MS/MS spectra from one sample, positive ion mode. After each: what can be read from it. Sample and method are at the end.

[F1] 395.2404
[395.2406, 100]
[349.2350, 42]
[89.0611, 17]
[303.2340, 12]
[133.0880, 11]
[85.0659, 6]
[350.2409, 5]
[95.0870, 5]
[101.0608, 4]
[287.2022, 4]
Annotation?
Best ion formula, uncertain: C20H36NaO6+. This scan alone may not settle the call. Estimated probability 0.71. RT 6.8 min.
Peak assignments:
- 85.0659: C5H9O+
- 101.0608: C5H9O2+
- 287.2022: C19H27O2+
- 303.2340: C20H31O2+
- 349.2350: C19H34NaO4+
- 395.2406: C20H36NaO6+ (precursor)

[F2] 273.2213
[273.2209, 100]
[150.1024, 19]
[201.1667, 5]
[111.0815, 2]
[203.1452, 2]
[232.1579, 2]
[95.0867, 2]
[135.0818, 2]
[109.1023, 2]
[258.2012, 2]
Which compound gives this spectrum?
Best ion formula, uncertain: C19H29O+. RT 6.8 min.

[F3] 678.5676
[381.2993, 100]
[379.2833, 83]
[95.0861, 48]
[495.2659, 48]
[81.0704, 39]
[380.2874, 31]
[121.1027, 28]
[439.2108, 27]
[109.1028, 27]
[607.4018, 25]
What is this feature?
Ion formula C41H76NO6+; adduct and structure open. This scan alone may not settle the call. RT 6.5 min.

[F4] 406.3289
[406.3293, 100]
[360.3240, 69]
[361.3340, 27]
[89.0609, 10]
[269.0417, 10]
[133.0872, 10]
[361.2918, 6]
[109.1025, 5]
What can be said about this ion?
Best ion formula, uncertain: C23H45NNaO3+. This scan alone may not settle the call. Estimated probability 0.70. RT 7.0 min.
Peak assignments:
- 109.1025: C8H13+
- 360.3240: C22H43NNaO+
- 406.3293: C23H45NNaO3+ (precursor)

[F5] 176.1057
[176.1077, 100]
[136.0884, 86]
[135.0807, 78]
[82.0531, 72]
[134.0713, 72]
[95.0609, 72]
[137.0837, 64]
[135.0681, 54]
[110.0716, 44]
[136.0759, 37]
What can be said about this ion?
Fragments with one fitting formula: 134.0713 C7H8N3+, 110.0716 C5H8N3+. RT 6.6 min.

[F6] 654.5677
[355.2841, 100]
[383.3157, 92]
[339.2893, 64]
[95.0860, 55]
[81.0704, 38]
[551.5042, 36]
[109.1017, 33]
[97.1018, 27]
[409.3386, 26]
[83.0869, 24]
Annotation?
C39H76NO6+; most likely C39H72O6 as [M+NH4]+. No structure assigned. Class: Glycerolipids. Estimated probability 0.95. RT 6.7 min.
Peak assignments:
- 81.0704: C6H9+
- 95.0860: C7H11+
- 97.1018: C7H13+
- 109.1017: C8H13+
- 339.2893: C21H39O3+
- 355.2841: C21H39O4+
- 383.3157: C23H43O4+
- 551.5042: C35H67O4+

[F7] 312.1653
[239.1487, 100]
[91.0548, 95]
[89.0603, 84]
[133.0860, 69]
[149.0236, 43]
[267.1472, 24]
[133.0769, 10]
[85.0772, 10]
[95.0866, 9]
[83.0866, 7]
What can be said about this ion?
Tentative formulas, best first: C12H26NO8+, score 0.82. If right, neutral C12H22O8, [M+NH4]+. If C12H26NO8+: fragment formulas: 239.1487 C10H23O6+, 149.0236 C8H5O3+, 133.0860 C6H13O3+, 95.0866 C7H11+, 91.0548 C7H7+, 89.0603 C4H9O2+, 83.0866 C6H11+. RT 6.6 min.

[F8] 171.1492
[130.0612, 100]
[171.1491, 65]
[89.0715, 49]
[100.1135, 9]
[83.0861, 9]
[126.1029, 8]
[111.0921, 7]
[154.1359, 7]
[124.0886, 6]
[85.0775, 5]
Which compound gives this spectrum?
Best ion formula, uncertain: C9H19N2O+. RT 6.4 min.

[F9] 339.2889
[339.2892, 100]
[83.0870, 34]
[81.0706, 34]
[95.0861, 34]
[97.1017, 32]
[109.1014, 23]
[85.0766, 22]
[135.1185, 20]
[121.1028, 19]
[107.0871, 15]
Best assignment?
Ion formula C21H39O3+; adduct and structure open. Class: Glycerolipids. Possibly formed in the source. Estimated probability 1.00. RT 6.6 min.
Peak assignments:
- 81.0706: C6H9+
- 95.0861: C7H11+
- 97.1017: C7H13+
- 109.1014: C8H13+
- 339.2892: C21H39O3+ (precursor)

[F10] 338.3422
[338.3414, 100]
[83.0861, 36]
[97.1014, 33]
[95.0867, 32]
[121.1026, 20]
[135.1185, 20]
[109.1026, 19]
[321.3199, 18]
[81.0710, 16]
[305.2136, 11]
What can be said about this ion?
Tentatively the lipid FA 22:1 amide (C22H43NO, [M+H]+). Estimated probability 0.53. RT 6.3 min.
Peak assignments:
- 81.0710: C6H9+
- 83.0861: C6H11+
- 95.0867: C7H11+
- 97.1014: C7H13+
- 109.1026: C8H13+
- 121.1026: C9H13+
- 338.3414: C22H44NO+ (precursor)

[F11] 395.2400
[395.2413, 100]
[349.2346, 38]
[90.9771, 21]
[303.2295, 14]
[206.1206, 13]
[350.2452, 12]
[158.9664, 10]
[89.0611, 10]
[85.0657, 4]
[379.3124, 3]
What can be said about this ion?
Best ion formula, uncertain: C20H36NaO6+. Estimated probability 0.66. RT 7.1 min.
Peak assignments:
- 85.0657: C5H9O+
- 303.2295: C18H32NaO2+
- 349.2346: C19H34NaO4+
- 395.2413: C20H36NaO6+ (precursor)

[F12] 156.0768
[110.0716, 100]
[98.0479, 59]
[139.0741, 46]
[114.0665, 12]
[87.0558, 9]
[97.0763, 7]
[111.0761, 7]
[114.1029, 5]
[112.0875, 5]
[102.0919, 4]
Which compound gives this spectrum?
[M+H]+ of C6H9N3O2, probably histidine, NC(Cc1c[nH]cn1)C(=O)O. Estimated probability 0.75. RT 7.1 min.
Structure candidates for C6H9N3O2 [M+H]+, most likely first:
- histidine, NC(Cc1c[nH]cn1)C(=O)O: 75%
- none of these: 25%
Peak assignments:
- 87.0558: C3H7N2O+
- 97.0763: C5H9N2+
- 110.0716: C5H8N3+ histidine immonium
- 112.0875: C5H10N3+
- 114.0665: C4H8N3O+
- 139.0741: C6H9N3O+•

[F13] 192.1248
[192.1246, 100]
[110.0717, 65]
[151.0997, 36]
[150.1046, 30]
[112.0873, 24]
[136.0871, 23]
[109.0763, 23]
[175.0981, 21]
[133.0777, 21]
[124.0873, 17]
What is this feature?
Ion formula C9H14N5+; adduct and structure open. This scan alone may not settle the call. RT 6.7 min.

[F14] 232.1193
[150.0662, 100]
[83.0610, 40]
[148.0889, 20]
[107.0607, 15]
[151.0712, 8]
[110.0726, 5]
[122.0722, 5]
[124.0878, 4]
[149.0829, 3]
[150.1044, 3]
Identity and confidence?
Best ion formula, uncertain: C11H14N5O+. Another ion of the same compound would help confirm this. Estimated probability 0.89. RT 6.6 min.
Peak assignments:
- 83.0610: C4H7N2+
- 107.0607: C6H7N2+
- 110.0726: C5H8N3+
- 122.0722: C6H8N3+
- 150.0662: C7H8N3O+

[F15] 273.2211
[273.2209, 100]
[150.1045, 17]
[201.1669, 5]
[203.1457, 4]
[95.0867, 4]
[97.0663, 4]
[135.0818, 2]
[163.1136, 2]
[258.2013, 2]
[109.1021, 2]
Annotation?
C19H29O+; most likely C19H28O as [M+H]+. No structure assigned. Estimated probability 0.72. RT 6.4 min.
Peak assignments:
- 95.0867: C7H11+
- 109.1021: C8H13+
- 135.0818: C9H11O+
- 150.1045: C10H14O+•
- 273.2209: C19H29O+ (precursor)

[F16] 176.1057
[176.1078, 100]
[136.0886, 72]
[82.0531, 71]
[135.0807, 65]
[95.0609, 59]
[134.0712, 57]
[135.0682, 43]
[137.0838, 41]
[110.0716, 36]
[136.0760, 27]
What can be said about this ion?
Fragments with one fitting formula: 134.0712 C7H8N3+, 110.0716 C5H8N3+. RT 6.7 min.

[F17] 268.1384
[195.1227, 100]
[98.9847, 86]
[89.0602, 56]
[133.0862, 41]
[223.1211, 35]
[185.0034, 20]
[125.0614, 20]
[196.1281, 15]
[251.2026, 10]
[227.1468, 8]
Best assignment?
Best ion formula, uncertain: C10H22NO7+. The call may need more than this one scan. Estimated probability 0.65. RT 6.6 min.
Peak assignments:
- 89.0602: C4H9O2+
- 133.0862: C6H13O3+
- 195.1227: C8H19O5+

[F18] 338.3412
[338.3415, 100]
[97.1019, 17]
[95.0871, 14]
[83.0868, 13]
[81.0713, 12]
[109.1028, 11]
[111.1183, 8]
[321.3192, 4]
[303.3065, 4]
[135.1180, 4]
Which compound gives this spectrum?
Ion formula C22H44NO+; adduct and structure open. This scan alone may not settle the call. RT 6.5 min.

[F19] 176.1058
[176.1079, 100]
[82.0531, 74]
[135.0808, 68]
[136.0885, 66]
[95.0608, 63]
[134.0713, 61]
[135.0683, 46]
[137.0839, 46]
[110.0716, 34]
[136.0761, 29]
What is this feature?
Best ion formula, uncertain: C11H14NO+. This scan alone may not settle the call. Estimated probability 0.74. RT 6.5 min.
Peak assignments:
- 135.0683: C8H9NO+•
- 135.0808: C9H11O+
- 136.0761: C8H10NO+
- 136.0885: C9H12O+•
- 137.0839: C8H11NO+•
- 176.1079: C11H14NO+ (precursor)

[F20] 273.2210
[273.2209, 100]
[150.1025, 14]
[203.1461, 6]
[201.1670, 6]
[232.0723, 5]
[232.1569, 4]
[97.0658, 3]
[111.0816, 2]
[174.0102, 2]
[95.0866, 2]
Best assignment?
C19H29O+; most likely C19H28O as [M+H]+. No structure assigned. RT 7.0 min.

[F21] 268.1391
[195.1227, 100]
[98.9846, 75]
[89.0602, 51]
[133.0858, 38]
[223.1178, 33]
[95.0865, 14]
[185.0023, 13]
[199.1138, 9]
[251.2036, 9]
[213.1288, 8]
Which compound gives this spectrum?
Best ion formula, uncertain: C10H22NO7+. The call may need more than this one scan. Estimated probability 0.79. RT 6.9 min.
Peak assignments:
- 89.0602: C4H9O2+
- 95.0865: C7H11+
- 133.0858: C6H13O3+
- 195.1227: C8H19O5+
- 223.1178: C9H19O6+

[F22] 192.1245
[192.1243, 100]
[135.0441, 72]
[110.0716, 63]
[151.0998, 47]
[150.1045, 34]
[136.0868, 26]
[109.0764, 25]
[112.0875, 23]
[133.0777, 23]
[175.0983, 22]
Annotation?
Ion formula C9H14N5+; adduct and structure open. Estimated probability 0.96. RT 7.0 min.
Peak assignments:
- 109.0764: C6H9N2+
- 110.0716: C5H8N3+
- 112.0875: C5H10N3+
- 136.0868: C7H10N3+
- 175.0983: C9H11N4+
- 192.1243: C9H14N5+ (precursor)

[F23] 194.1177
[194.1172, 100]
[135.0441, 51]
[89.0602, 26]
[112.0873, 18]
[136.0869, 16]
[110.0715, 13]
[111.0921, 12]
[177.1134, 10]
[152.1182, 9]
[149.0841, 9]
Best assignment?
Ion formula C11H16NO2+; adduct and structure open. RT 7.0 min.

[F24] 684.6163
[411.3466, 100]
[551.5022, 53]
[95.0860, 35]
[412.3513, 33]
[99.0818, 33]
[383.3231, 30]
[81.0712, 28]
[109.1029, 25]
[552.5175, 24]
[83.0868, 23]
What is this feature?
Best ion formula, uncertain: C41H82NO6+. Class: Glycerolipids. This scan alone may not settle the call. Estimated probability 0.88. RT 6.7 min.
Peak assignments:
- 83.0868: C6H11+
- 95.0860: C7H11+
- 99.0818: C6H11O+
- 411.3466: C25H47O4+
- 552.5175: C38H66NO+

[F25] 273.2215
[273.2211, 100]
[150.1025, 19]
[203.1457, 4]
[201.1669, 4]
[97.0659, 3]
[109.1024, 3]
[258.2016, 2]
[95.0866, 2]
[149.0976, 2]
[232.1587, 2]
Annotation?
C19H29O+; most likely C19H28O as [M+H]+. No structure assigned. RT 6.6 min.

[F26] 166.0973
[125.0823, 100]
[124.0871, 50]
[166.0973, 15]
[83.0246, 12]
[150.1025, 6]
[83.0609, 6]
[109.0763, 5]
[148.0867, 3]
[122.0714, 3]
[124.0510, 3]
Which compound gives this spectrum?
Ion formula C8H12N3O+; adduct and structure open. This scan alone may not settle the call. RT 7.0 min.

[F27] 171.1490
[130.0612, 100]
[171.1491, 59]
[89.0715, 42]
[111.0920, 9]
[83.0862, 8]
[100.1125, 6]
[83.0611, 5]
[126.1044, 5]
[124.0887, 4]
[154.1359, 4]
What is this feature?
Best ion formula, uncertain: C9H19N2O+. This scan alone may not settle the call. RT 6.5 min.

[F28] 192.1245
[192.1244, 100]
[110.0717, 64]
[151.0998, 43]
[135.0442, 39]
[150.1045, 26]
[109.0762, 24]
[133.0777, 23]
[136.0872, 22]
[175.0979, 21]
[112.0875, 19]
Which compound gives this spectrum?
Ion formula C9H14N5+; adduct and structure open. This scan alone may not settle the call. RT 6.9 min.

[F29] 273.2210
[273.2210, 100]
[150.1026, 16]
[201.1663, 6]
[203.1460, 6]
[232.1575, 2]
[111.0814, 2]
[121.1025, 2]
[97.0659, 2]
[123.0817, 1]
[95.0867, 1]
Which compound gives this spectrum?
C19H29O+; most likely C19H28O as [M+H]+. No structure assigned. RT 6.5 min.

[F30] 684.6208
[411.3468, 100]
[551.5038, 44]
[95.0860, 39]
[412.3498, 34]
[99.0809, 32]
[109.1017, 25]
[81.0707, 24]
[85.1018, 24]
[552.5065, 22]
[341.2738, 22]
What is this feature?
Fragments with one fitting formula: 109.1017 C8H13+, 99.0809 C6H11O+, 95.0860 C7H11+, 85.1018 C6H13+, 81.0707 C6H9+. RT 6.4 min.

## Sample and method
Listed for the study as a whole: Homo sapiens, environmental samples
Instrument: Orbitrap (Q-Exactive)
Study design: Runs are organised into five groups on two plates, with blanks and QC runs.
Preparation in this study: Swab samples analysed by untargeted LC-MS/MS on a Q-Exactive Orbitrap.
Material: swab
Repository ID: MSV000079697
